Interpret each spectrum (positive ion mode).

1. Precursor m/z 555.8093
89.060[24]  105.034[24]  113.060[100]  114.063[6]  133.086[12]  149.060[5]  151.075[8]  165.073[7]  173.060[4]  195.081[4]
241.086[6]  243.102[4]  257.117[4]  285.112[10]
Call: Low-mass fragments fit 113.060 C6H9O2+, 89.060 C4H9O2+. Possible markers: 89.060 (polyethylene glycol unit). Formula: undetermined. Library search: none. Observed at 776 s.

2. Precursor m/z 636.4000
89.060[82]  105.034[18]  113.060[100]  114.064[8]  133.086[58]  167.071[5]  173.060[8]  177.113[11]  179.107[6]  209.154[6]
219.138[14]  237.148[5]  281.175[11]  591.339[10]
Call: Low-mass fragments fit 113.060 C6H9O2+, 89.060 C4H9O2+. Possible markers: 89.060 (polyethylene glycol unit). Formula: undetermined. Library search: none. Observed at 778 s.

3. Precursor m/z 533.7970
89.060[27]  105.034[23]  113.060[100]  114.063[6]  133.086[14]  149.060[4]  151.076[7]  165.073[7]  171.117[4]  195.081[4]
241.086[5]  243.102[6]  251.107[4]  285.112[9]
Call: Low-mass fragments fit 113.060 C6H9O2+, 89.060 C4H9O2+. Possible markers: 89.060 (polyethylene glycol unit). Formula: undetermined. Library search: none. Observed at 780 s.

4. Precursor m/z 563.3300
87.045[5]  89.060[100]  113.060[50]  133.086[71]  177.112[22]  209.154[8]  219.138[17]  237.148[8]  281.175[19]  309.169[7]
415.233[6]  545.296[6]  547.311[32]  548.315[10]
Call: Low-mass fragments fit 113.060 C6H9O2+, 89.060 C4H9O2+, 87.045 C4H7O2+. Possible markers: 89.060 (polyethylene glycol unit). Formula: undetermined. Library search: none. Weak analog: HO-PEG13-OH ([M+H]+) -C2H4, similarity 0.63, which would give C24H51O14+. Observed at 783 s.

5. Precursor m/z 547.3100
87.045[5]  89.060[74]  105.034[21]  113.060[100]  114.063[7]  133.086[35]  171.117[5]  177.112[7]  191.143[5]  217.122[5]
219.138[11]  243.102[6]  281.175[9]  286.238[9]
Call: Low-mass fragments fit 171.117 C13H15+, 113.060 C6H9O2+, 89.060 C4H9O2+. Possible markers: 89.060 (polyethylene glycol unit). Tentative formulas, best first: C27H47O11+ (score 0.19, explains 92%). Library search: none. Observed at 780 s.

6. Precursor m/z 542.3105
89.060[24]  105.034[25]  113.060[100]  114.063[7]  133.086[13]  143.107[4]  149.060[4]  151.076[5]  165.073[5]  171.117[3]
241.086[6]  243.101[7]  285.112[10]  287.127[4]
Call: Low-mass fragments fit 113.060 C6H9O2+, 89.060 C4H9O2+. Possible markers: 89.060 (polyethylene glycol unit). Formula: undetermined. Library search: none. Observed at 780 s.

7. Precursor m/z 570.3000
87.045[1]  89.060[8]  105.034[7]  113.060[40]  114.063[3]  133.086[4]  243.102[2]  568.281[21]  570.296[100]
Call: Low-mass fragments fit 113.060 C6H9O2+, 89.060 C4H9O2+. Possible markers: 89.060 (polyethylene glycol unit). Formula: undetermined. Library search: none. Observed at 782 s.

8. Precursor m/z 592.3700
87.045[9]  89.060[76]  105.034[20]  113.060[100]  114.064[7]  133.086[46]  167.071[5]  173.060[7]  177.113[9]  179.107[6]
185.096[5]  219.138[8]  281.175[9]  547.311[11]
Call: Best ion formula, uncertain: C29H54NO11+. Confidence 0.51. Observed at 783 s.
Annotated peaks: 547.311 C27H47O11+ (C2H7N lost); 281.175 C16H25O4+; 219.138 C14H19O2+; 185.096 C13H13O+; 179.107 C11H15O2+; 177.113 C8H17O4+; 173.060 C11H9O2+; 167.071 C9H11O3+; 113.060 C6H9O2+; 105.034 C7H5O+; 89.060 C4H9O2+; 87.045 C4H7O2+

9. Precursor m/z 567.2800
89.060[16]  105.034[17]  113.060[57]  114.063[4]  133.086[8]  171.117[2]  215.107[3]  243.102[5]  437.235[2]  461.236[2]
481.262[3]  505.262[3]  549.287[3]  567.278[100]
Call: Low-mass fragments fit 113.060 C6H9O2+, 89.060 C4H9O2+. Possible markers: 89.060 (polyethylene glycol unit). Formula: undetermined. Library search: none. Observed at 778 s.

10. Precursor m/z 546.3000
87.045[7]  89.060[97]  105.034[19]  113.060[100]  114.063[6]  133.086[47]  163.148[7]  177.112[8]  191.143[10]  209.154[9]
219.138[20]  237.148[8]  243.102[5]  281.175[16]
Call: Low-mass fragments fit 163.148 C12H19+, 113.060 C6H9O2+, 89.060 C4H9O2+, 87.045 C4H7O2+. Possible markers: 89.060 (polyethylene glycol unit). Tentative formulas, best first: C30H45NO6P+ (score 0.14, explains 97%). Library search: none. Observed at 783 s.

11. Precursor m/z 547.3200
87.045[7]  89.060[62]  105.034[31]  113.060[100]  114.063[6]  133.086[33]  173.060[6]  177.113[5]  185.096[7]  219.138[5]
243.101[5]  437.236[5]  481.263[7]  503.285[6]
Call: Low-mass fragments fit 113.060 C6H9O2+, 89.060 C4H9O2+, 87.045 C4H7O2+. Possible markers: 89.060 (polyethylene glycol unit). Formula: undetermined. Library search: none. Observed at 787 s.

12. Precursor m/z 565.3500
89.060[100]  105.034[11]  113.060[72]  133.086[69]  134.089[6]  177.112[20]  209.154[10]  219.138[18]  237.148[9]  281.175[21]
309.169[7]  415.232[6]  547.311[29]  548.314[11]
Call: Low-mass fragments fit 89.060 C4H9O2+. Possible markers: 89.060 (polyethylene glycol unit). Tentative formulas, best first: C30H49N2O8+ (score 0.20, explains 77%). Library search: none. Observed at 782 s.

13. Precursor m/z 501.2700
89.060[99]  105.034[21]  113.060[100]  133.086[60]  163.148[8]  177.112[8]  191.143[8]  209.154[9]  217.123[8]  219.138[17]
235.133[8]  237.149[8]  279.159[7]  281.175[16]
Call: Tentative formulas, best first: C25H41O10+ (score 0.85, explains 94%). Assuming C25H41O10+: fragments: 281.175 C16H25O4+, 279.159 C16H23O4+, 237.149 C14H21O3+, 235.133 C14H19O3+, 219.138 C14H19O2+, 217.123 C14H17O2+, 209.154 C13H21O2+, 191.143 C13H19O+, 177.112 C8H17O4+, 163.148 C12H19+, 113.060 C6H9O2+, 105.034 C7H5O+, 89.060 C4H9O2+. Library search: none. Observed at 786 s.

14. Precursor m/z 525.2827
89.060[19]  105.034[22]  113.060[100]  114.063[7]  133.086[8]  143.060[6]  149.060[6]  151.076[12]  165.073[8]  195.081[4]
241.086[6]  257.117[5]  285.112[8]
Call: Low-mass fragments fit 113.060 C6H9O2+, 89.060 C4H9O2+. Possible markers: 89.060 (polyethylene glycol unit). Formula: undetermined. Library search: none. Observed at 778 s.

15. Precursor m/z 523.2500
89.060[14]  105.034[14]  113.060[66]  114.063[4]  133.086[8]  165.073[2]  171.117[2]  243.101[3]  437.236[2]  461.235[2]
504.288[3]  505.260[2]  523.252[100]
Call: Low-mass fragments fit 113.060 C6H9O2+, 89.060 C4H9O2+. Possible markers: 89.060 (polyethylene glycol unit). Formula: undetermined. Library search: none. Observed at 785 s.

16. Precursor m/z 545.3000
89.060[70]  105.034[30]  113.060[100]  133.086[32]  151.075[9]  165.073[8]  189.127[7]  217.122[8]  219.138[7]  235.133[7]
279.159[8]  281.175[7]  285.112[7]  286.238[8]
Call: Low-mass fragments fit 113.060 C6H9O2+, 89.060 C4H9O2+. Possible markers: 89.060 (polyethylene glycol unit). Formula: undetermined. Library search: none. Observed at 778 s.

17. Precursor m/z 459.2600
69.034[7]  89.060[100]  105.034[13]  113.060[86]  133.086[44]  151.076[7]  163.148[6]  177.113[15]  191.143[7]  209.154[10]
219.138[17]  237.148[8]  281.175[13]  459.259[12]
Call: Tentative formulas, best first: C23H39O9+ (score 0.83, explains 91%). Assuming C23H39O9+: fragment formulas: 281.175 C16H25O4+, 237.148 C14H21O3+, 219.138 C14H19O2+, 209.154 C13H21O2+, 191.143 C13H19O+, 177.113 C8H17O4+, 163.148 C12H19+, 151.076 C9H11O2+, 113.060 C6H9O2+, 105.034 C7H5O+, 89.060 C4H9O2+, 69.034 C4H5O+. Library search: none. Observed at 787 s.

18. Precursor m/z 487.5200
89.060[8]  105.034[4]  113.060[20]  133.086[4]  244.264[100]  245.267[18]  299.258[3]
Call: C30H67N2O2+; most likely C15H33NO as [2M+H]+. No structure assigned. Another ion of the same compound would help confirm this. Confidence 0.82. Observed at 785 s.
Annotated peaks: 244.264 C15H34NO+

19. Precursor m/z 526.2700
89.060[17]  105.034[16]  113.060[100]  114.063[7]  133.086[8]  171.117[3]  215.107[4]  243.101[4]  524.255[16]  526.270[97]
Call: Low-mass fragments fit 113.060 C6H9O2+, 89.060 C4H9O2+. Possible markers: 89.060 (polyethylene glycol unit). Formula: undetermined. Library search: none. Observed at 788 s.

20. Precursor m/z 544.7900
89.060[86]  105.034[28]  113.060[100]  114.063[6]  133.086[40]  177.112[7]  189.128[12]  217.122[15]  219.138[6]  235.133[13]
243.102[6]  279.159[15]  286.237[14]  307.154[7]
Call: Low-mass fragments fit 113.060 C6H9O2+, 89.060 C4H9O2+. Possible markers: 89.060 (polyethylene glycol unit). Formula: undetermined. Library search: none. Observed at 781 s.

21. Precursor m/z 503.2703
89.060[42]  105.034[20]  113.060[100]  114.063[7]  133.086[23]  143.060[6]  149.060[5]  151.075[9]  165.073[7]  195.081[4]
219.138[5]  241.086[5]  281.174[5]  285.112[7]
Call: Low-mass fragments fit 113.060 C6H9O2+, 89.060 C4H9O2+. Possible markers: 89.060 (polyethylene glycol unit). Formula: undetermined. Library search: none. Observed at 782 s.

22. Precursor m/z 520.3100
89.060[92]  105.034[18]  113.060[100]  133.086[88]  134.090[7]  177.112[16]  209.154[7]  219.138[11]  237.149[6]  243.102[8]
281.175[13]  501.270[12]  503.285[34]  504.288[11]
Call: Best ion formula, uncertain: C29H46NO5S+. This spectrum alone may not be enough to confirm it. Confidence 0.51. Observed at 785 s.
Annotated peaks: 503.285 C29H43O5S+ (NH3 lost); 281.175 C16H25O4+; 243.102 C15H15O3+; 237.149 C14H21O3+; 219.138 C14H19O2+; 209.154 C13H21O2+; 113.060 C6H9O2+; 105.034 C7H5O+

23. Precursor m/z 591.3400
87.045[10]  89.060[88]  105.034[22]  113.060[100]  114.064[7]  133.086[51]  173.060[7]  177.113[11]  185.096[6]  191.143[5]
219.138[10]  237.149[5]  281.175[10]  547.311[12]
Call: Low-mass fragments fit 113.060 C6H9O2+, 89.060 C4H9O2+, 87.045 C4H7O2+. Possible markers: 89.060 (polyethylene glycol unit). Tentative formulas, best first: C29H51O12+ (score 0.34, explains 91%). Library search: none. Observed at 782 s.

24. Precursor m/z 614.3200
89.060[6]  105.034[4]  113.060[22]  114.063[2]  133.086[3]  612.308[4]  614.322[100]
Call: Low-mass fragments fit 113.060 C6H9O2+, 89.060 C4H9O2+. Possible markers: 89.060 (polyethylene glycol unit). Formula: undetermined. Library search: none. Observed at 776 s.

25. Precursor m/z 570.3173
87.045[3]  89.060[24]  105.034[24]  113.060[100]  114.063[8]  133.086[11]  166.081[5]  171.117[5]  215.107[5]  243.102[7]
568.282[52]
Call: Low-mass fragments fit 171.117 C13H15+, 113.060 C6H9O2+, 89.060 C4H9O2+. Possible markers: 89.060 (polyethylene glycol unit). Formula: undetermined. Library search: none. Observed at 779 s.

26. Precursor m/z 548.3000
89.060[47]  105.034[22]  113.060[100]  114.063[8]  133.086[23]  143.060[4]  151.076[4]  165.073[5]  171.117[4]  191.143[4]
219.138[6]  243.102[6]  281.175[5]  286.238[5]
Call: Low-mass fragments fit 113.060 C6H9O2+, 89.060 C4H9O2+. Possible markers: 89.060 (polyethylene glycol unit). Formula: undetermined. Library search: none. Observed at 779 s.

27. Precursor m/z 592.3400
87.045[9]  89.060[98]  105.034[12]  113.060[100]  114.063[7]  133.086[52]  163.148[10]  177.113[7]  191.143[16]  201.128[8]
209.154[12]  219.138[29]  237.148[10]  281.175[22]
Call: Low-mass fragments fit 163.148 C12H19+, 113.060 C6H9O2+, 89.060 C4H9O2+, 87.045 C4H7O2+. Possible markers: 89.060 (polyethylene glycol unit). Formula: undetermined. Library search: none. Observed at 777 s.

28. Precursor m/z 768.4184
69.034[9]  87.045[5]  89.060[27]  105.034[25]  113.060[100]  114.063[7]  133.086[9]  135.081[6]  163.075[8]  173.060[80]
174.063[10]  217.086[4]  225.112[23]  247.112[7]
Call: Low-mass fragments fit 113.060 C6H9O2+, 89.060 C4H9O2+, 87.045 C4H7O2+, 69.034 C4H5O+. Possible markers: 89.060 (polyethylene glycol unit). Formula: undetermined. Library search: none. Observed at 787 s.

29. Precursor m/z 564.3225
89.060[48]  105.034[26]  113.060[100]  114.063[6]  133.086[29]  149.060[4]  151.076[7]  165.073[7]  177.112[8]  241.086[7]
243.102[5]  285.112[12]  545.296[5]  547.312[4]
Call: Low-mass fragments fit 113.060 C6H9O2+, 89.060 C4H9O2+. Possible markers: 89.060 (polyethylene glycol unit). Tentative formulas, best first: C23H50NO14+ (score 0.31, explains 82%). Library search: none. Observed at 776 s.

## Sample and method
Organism or sample type: Theonella swinhoei
MS platform: Q Exactive
Study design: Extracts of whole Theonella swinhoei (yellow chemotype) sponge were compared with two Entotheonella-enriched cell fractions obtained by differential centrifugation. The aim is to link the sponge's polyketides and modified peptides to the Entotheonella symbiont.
This injection: strain: yellow chemotype
Data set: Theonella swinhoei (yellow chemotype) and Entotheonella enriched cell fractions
